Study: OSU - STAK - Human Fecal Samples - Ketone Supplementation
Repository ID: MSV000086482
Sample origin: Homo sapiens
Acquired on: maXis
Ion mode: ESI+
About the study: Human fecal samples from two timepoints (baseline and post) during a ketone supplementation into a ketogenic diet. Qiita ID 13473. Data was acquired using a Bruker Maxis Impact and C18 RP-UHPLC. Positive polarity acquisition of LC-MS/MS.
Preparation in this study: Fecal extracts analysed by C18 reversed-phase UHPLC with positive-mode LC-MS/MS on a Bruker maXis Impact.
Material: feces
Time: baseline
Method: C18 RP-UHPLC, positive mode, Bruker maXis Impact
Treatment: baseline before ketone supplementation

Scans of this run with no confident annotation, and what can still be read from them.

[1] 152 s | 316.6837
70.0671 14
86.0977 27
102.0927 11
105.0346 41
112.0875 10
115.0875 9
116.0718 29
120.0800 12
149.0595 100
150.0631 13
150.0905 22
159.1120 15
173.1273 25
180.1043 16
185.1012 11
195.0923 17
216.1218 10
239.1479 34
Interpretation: No confident match or formula.

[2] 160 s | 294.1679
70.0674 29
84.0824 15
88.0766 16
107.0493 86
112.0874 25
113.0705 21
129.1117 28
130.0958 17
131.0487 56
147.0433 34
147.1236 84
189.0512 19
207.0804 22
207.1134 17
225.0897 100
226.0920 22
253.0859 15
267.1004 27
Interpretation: Fragments with one fitting formula: 147.1236 C5H15N4O+, 113.0705 C5H9N2O+.

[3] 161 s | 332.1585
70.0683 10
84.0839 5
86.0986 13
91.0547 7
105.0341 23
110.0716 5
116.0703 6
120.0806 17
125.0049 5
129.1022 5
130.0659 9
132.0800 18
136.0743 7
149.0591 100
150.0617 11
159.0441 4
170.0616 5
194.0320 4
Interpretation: Tentative composition C17H22N3O4+.
Assigned peaks: 91.0547 C7H7+; 105.0341 C7H5O+; 110.0716 C5H8N3+; 116.0703 C5H10NO2+; 120.0806 C8H10N+; 129.1022 C6H13N2O+; 132.0800 C9H10N+; 149.0591 C9H9O2+ loss of C8H13N3O2; 159.0441 C10H7O2+ loss of C7H15N3O2

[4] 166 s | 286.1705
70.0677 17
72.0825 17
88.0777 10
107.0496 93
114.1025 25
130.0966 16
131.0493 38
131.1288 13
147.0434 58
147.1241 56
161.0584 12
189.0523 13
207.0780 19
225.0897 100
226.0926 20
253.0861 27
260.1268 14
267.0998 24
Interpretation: Reads as metal adduct ion.

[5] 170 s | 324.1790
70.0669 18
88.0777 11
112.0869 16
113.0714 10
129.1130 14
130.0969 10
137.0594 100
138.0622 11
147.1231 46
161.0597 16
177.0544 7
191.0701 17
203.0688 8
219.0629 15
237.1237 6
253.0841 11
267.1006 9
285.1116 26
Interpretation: Fragments with one fitting formula: 147.1231 C5H15N4O+, 130.0969 C5H12N3O+, 113.0714 C5H9N2O+.

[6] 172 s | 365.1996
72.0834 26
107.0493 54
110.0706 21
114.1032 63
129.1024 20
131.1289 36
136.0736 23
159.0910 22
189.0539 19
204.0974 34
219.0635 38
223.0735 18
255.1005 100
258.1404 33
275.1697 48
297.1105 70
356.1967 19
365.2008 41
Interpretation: Fragments with one fitting formula: 159.0910 C10H11N2+, 131.1289 C5H15N4+, 129.1024 C6H13N2O+, 110.0706 C5H8N3+, 107.0493 C7H7O+. Commonly read as 159.0910 (tryptophan immonium), 110.0706 (histidine immonium), though other structures fit.

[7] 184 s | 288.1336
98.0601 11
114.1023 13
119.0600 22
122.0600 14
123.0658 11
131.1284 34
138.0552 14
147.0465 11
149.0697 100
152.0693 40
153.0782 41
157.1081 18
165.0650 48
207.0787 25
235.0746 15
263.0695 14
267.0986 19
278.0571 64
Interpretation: Fragments with one fitting formula: 138.0552 C7H8NO2+, 131.1284 C5H15N4+, 122.0600 C7H8NO+, 119.0600 C7H7N2+, 98.0601 C5H8NO+.

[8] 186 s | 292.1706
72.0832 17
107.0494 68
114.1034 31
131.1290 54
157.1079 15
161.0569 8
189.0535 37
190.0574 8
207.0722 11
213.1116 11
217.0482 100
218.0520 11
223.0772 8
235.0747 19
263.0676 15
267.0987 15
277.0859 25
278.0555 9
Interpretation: Fragments with one fitting formula: 131.1290 C5H15N4+, 107.0494 C7H7O+.
